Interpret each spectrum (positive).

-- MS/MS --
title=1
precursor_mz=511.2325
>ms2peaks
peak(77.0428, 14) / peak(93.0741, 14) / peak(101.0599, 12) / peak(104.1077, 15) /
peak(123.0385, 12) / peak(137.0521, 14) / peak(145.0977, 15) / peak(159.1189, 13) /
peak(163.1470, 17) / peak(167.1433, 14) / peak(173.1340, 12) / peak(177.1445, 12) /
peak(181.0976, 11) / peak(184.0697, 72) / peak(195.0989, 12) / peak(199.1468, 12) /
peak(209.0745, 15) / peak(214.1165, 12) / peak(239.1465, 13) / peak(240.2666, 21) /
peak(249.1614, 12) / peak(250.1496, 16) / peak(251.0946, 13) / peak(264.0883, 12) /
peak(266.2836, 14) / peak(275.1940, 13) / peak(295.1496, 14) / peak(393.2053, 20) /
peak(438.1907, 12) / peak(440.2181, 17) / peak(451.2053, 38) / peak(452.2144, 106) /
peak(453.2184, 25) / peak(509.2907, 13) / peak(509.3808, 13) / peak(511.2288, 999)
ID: By mass alone: 167.1433 C11H19O+, 163.1470 C12H19+, 101.0599 C5H9O2+. RT 422 s.

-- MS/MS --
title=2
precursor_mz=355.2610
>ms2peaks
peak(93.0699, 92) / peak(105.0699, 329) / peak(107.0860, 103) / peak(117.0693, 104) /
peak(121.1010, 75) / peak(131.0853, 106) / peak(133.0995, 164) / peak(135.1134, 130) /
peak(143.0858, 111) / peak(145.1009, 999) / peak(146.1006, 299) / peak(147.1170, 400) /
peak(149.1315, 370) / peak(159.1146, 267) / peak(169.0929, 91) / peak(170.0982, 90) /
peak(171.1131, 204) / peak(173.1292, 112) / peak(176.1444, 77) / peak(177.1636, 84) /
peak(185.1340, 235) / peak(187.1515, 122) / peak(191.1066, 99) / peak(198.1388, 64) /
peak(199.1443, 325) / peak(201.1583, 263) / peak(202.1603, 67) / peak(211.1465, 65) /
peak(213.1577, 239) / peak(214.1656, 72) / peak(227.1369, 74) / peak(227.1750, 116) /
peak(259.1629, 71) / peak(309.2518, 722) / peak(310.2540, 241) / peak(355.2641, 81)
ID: Composition C24H35O2+; not identified further. May be an in-source fragment. RT 358 s.

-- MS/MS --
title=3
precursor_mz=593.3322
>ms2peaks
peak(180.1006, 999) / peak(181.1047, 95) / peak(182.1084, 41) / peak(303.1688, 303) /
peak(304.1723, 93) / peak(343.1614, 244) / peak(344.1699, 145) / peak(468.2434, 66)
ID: Tentatively Urobilinogen, CCC1=C(C)C(Cc2[nH]c(Cc3[nH]c(CC4NC(=O)C(C)=C4CC)c(C)c3CCC(=O)O)c(CCC(=O)O)c2C)NC1=O (C33H44N4O6, [M+H]+). Likely class: Tetrapyrroles and derivatives. RT 335 s.
Fragment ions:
180.1006: C10H14NO2+
303.1688: C17H23N2O3+
344.1699: C19H24N2O4+•
Structure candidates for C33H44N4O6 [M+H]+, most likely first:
Urobilinogen, CCC1=C(C)C(Cc2[nH]c(Cc3[nH]c(CC4NC(=O)C(C)=C4CC)c(C)c3CCC(=O)O)c(CCC(=O)O)c2C)NC1=O: 0.62
CCC1=C(C)C(Cc2[nH]c(Cc3[nH]c(CC4NC(=O)C(CC)=C4C)c(C)c3CCC(=O)O)c(CCC(=O)O)c2C)NC1=O: 0.06
not listed: 0.32

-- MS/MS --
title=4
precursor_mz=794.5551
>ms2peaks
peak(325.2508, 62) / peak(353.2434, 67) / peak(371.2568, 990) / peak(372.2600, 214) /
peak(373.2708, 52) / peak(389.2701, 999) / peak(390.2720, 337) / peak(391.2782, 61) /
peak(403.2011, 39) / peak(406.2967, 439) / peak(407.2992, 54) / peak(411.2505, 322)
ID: Tentative composition C48H76NO8+. Another ion of the same compound would help confirm this. RT 364 s.
Fragment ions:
325.2508: C23H33O+
353.2434: C24H33O2+
371.2568: C24H35O3+
373.2708: C24H37O3+
389.2701: C27H35NO+•
411.2505: C26H35O4+

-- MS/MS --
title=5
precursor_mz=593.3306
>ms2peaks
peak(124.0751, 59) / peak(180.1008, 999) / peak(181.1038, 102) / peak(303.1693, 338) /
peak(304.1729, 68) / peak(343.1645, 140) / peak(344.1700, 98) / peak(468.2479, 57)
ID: Tentatively Urobilinogen, CCC1=C(C)C(Cc2[nH]c(Cc3[nH]c(CC4NC(=O)C(C)=C4CC)c(C)c3CCC(=O)O)c(CCC(=O)O)c2C)NC1=O (C33H44N4O6, [M+H]+). Likely class: Tetrapyrroles and derivatives. RT 338 s.
Fragment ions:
124.0751: C7H10NO+
180.1008: C10H14NO2+
303.1693: C17H23N2O3+
343.1645: C19H23N2O4+
Structure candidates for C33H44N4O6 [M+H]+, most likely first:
Urobilinogen, CCC1=C(C)C(Cc2[nH]c(Cc3[nH]c(CC4NC(=O)C(C)=C4CC)c(C)c3CCC(=O)O)c(CCC(=O)O)c2C)NC1=O: 0.69
CCC1=C(C)C(Cc2[nH]c(Cc3[nH]c(CC4NC(=O)C(CC)=C4C)c(C)c3CCC(=O)O)c(CCC(=O)O)c2C)NC1=O: 0.06
not listed: 0.25

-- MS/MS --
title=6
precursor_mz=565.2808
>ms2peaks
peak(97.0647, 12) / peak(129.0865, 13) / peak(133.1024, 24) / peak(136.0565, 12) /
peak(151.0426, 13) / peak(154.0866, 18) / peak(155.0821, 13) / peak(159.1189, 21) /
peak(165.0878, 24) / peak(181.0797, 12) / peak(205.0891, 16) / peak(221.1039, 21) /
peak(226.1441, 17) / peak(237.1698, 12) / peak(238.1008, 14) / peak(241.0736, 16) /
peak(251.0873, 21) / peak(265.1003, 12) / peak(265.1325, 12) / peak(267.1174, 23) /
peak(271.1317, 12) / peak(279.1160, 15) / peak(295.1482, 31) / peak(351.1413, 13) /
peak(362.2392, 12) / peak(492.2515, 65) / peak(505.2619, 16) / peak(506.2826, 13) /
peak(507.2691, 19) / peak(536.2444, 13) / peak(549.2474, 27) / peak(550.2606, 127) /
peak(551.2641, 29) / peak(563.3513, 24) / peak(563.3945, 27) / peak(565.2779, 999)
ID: Losses from the precursor: C2H4O2 to 505.2619. By mass alone: 97.0647 C6H9O+. RT 444 s.

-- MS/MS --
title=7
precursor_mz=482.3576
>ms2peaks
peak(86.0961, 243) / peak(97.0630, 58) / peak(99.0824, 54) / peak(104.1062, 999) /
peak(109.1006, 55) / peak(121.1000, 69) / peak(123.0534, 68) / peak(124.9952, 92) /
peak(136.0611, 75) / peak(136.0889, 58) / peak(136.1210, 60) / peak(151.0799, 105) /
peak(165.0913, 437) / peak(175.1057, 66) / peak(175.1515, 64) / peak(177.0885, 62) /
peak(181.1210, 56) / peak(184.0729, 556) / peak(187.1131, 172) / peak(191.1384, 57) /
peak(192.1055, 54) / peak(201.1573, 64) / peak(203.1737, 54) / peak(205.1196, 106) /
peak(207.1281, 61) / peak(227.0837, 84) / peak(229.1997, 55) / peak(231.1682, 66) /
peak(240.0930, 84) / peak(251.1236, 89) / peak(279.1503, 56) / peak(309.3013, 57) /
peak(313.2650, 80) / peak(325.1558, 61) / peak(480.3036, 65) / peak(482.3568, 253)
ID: Likely the lipid LPC O-16:0 (C24H52NO6P, [M+H]+). A better scan would help confirm this. RT 411 s.
Fragment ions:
86.0961: C5H12N+
104.1062: C5H14NO+
109.1006: C8H13+
121.1000: C9H13+
181.1210: C11H17O2+
184.0729: C5H15NO4P+
482.3568: precursor

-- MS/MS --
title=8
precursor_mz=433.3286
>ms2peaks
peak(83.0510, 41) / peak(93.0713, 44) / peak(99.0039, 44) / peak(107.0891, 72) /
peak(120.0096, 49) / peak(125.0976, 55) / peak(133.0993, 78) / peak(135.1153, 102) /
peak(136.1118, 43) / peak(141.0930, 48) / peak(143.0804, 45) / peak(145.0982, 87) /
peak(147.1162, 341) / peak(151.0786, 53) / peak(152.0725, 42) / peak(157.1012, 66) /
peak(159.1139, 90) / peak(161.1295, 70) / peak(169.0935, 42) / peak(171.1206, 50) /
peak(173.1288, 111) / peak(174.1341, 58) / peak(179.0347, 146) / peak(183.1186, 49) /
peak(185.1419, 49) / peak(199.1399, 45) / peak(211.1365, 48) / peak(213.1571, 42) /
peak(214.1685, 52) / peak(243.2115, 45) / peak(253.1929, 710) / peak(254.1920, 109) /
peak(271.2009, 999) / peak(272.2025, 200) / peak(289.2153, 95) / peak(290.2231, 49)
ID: Composition C27H45O4+; not identified further. A better scan would help confirm this. Some main peaks are unassigned, so the spectrum may be mixed. RT 436 s.

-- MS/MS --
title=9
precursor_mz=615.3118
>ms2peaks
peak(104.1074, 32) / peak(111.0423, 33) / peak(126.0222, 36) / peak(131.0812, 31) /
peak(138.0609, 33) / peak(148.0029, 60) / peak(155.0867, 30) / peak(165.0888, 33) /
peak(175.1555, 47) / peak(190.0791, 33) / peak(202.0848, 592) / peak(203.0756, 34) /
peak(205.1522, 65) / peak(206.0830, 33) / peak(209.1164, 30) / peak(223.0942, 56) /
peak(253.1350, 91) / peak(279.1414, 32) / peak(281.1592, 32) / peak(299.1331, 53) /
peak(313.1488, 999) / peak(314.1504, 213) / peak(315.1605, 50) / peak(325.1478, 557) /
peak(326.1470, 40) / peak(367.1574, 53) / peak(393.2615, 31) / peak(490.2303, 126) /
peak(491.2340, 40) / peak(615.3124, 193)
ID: Tentatively Urobilinogen, CCC1=C(C)C(Cc2[nH]c(Cc3[nH]c(CC4NC(=O)C(C)=C4CC)c(C)c3CCC(=O)O)c(CCC(=O)O)c2C)NC1=O (C33H44N4O6, [M+Na]+). RT 338 s.
Fragment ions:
202.0848: C12H12NO2+
205.1522: C9H21N2O3+
615.3124: precursor
Structure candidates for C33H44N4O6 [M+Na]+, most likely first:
Urobilinogen, CCC1=C(C)C(Cc2[nH]c(Cc3[nH]c(CC4NC(=O)C(C)=C4CC)c(C)c3CCC(=O)O)c(CCC(=O)O)c2C)NC1=O: 0.53
CCC1=C(C)C(Cc2[nH]c(Cc3[nH]c(CC4NC(=O)C(CC)=C4C)c(C)c3CCC(=O)O)c(CCC(=O)O)c2C)NC1=O: 0.16
not listed: 0.31

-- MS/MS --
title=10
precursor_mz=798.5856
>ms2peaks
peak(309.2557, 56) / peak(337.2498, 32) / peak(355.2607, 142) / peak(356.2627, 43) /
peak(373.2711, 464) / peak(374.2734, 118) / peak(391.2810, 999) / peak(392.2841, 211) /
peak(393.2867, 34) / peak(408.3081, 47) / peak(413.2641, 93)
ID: Tentative composition C48H80NO8+. Another ion of the same compound would help confirm this. RT 357 s.
Fragment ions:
309.2557: C23H33+
355.2607: C24H35O2+
373.2711: C24H37O3+
391.2810: C24H39O4+
408.3081: C24H42NO4+
413.2641: C26H37O4+

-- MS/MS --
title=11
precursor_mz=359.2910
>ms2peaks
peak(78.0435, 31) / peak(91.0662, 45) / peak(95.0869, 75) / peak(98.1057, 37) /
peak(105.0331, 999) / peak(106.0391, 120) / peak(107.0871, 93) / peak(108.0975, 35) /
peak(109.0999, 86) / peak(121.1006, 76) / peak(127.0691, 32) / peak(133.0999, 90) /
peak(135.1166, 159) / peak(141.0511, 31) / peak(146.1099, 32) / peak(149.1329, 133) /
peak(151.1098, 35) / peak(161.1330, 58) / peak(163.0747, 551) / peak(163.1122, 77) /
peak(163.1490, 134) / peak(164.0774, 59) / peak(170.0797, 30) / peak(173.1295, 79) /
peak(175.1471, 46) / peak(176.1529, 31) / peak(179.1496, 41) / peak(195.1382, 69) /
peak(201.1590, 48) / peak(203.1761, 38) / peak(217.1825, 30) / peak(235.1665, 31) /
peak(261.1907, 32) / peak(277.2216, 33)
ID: Tentative composition C24H39O2+. RT 429 s.
Fragment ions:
105.0331: C7H5O+
109.0999: C8H13+
121.1006: C9H13+
133.0999: C10H13+
135.1166: C10H15+
163.0747: C10H11O2+
175.1471: C13H19+
195.1382: C12H19O2+
Structure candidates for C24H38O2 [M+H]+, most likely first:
1-Phenyloctadecane-1,3-dione, CCCCCCCCCCCCCCCC(=O)CC(=O)c1ccccc1: 0.20
not listed: 0.80

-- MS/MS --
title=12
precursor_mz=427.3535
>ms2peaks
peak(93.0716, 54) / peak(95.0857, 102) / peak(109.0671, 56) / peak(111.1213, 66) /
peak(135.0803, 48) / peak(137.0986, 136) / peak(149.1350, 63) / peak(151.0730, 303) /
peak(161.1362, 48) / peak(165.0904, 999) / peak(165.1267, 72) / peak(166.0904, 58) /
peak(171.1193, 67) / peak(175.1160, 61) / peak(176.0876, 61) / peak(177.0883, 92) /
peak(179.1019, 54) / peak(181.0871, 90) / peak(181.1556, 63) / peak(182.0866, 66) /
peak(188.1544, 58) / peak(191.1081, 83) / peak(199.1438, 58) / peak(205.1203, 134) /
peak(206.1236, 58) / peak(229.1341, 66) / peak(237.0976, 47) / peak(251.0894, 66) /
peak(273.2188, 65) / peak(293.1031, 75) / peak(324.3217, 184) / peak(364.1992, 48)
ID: Likely formula C29H46O2 ([M+H]+, ion C29H47O2+). Likely class: Prenol lipids. RT 446 s.
Fragment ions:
95.0857: C7H11+
135.0803: C9H11O+
165.0904: C10H13O2+
165.1267: C11H17O+
205.1203: C13H17O2+
273.2188: C19H29O+
Structure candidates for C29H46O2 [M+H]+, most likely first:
CC(C)=CCCC(C)=CCCC(C)CCCC1(C)CCc2c(C)c(O)c(C)c(C)c2O1: 0.11
CC(C)=CCCC(C)CCCC(C)=CCCC1(C)CCc2c(C)c(O)c(C)c(C)c2O1 (in silico): 0.04
C=CC(C(C)CCC=C(C)CCCC(C)C)C1(C)CCc2c(C)c(O)c(C)c(C)c2O1: 0.04
not listed: 0.81

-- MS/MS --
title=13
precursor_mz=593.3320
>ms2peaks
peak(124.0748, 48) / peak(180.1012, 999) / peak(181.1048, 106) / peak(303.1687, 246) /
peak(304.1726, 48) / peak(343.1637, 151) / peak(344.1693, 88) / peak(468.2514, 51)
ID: Tentatively Urobilinogen, CCC1=C(C)C(Cc2[nH]c(Cc3[nH]c(CC4NC(=O)C(C)=C4CC)c(C)c3CCC(=O)O)c(CCC(=O)O)c2C)NC1=O (C33H44N4O6, [M+H]+). Likely class: Tetrapyrroles and derivatives. RT 336 s.
Fragment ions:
124.0748: C7H10NO+
180.1012: C10H14NO2+
303.1687: C17H23N2O3+
343.1637: C19H23N2O4+
468.2514: C31H34NO3+
Structure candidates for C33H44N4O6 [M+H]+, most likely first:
Urobilinogen, CCC1=C(C)C(Cc2[nH]c(Cc3[nH]c(CC4NC(=O)C(C)=C4CC)c(C)c3CCC(=O)O)c(CCC(=O)O)c2C)NC1=O: 0.65
CCC1=C(C)C(Cc2[nH]c(Cc3[nH]c(CC4NC(=O)C(CC)=C4C)c(C)c3CCC(=O)O)c(CCC(=O)O)c2C)NC1=O: 0.06
not listed: 0.29

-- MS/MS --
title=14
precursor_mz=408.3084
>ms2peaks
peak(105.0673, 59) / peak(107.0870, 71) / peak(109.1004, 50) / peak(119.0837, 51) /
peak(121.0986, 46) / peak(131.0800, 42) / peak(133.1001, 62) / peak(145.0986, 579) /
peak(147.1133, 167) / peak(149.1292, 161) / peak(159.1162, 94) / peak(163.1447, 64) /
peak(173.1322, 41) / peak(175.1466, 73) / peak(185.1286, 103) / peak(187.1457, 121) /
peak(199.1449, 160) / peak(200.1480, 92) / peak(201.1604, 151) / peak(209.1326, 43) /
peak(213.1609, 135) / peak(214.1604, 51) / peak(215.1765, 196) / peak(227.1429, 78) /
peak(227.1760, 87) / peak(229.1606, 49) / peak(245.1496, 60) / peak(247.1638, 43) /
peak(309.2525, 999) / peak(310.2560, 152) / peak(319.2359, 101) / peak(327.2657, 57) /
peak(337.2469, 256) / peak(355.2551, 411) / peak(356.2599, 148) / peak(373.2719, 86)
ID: Composition C24H42NO4+; not identified further. A better scan would help confirm this. Some main peaks are unassigned, so the spectrum may be mixed. RT 358 s.

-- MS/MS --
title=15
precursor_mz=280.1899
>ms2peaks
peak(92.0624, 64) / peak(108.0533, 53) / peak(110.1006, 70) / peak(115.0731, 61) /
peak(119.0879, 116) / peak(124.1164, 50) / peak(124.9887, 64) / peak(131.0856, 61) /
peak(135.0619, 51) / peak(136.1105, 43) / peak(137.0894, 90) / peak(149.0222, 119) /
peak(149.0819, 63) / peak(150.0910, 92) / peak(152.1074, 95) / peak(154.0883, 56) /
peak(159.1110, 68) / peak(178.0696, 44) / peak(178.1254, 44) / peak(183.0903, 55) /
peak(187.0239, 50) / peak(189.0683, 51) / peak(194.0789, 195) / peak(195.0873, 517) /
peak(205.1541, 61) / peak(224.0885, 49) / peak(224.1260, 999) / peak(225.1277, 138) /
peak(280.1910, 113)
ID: Likely formula C16H25NO3 ([M+H]+, ion C16H26NO3+). RT 403 s.
Fragment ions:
131.0856: C10H11+
136.1105: C9H14N+
149.0222: C8H5O3+
150.0910: C9H12NO+
194.0789: C10H12NO3+ (loss of C6H14)
195.0873: C10H13NO3+•
224.1260: C12H18NO3+ (loss of C4H8)
280.1910: precursor

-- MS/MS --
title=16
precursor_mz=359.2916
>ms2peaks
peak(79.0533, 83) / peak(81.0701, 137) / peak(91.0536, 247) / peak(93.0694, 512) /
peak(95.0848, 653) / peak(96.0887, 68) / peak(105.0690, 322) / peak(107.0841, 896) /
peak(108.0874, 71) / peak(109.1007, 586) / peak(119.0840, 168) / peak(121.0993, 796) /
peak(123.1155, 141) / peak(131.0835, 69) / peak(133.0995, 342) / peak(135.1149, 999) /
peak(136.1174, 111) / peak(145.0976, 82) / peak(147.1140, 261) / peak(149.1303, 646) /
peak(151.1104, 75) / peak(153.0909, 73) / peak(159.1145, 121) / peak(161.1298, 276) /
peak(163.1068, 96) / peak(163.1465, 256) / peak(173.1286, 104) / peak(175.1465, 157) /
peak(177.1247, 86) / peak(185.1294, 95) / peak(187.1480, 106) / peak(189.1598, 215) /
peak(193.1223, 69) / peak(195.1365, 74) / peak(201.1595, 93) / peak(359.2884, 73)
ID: Tentatively Lithocholic acid, CC(CCC(=O)O)C1CCC2C3CCC4CC(O)CCC4(C)C3CCC12C (C24H40O3, [M+H-H2O]+). RT 437 s.
Fragment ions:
79.0533: C6H7+
81.0701: C6H9+
91.0536: C7H7+
93.0694: C7H9+
95.0848: C7H11+
105.0690: C8H9+
107.0841: C8H11+
109.1007: C8H13+
119.0840: C9H11+
123.1155: C9H15+
133.0995: C10H13+
151.1104: C10H15O+
153.0909: C9H13O2+
163.1465: C12H19+
175.1465: C13H19+
187.1480: C14H19+
193.1223: C12H17O2+
195.1365: C12H19O2+
359.2884: precursor
Structure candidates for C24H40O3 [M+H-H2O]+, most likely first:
Lithocholic acid, CC(CCC(=O)O)C1CCC2C3CCC4CC(O)CCC4(C)C3CCC12C: 0.58
CC(CCC(=O)O)C1CCC2C3CCC4CCCC(O)C4(C)C3CCC12C: 0.04
7alpha-Hydroxy-5beta-cholan-24-oic Acid, CC(CCC(=O)O)C1CCC2C3C(O)CC4CCCCC4(C)C3CCC12C: 0.03
not listed: 0.35

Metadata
The study covers: Homo sapiens, Bacteria
Acquired on: Orbitrap Fusion
Preparation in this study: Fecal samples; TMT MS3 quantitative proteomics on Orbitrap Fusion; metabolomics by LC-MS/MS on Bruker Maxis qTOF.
Data set: UC Severity Multiomics MSV000082094
